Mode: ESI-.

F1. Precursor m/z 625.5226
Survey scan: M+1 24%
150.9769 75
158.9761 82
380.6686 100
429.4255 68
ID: Likely inorganic or metal-containing ion. tR 967 s. Collision energy 30.

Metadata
Organism: Caenorhabditis elegans
Instrument: Thermo Orbitrap ID-X Tribrid
Material: whole worms (day 1 adults)
Method: negative mode lipidomics, C18
Genotype: osm-8(dr170) mutant
Medium: NGM plates with OP50, 51 mM NaCl
Time: day 1 adult
This injection: sample source: C.Elegans tissue
Data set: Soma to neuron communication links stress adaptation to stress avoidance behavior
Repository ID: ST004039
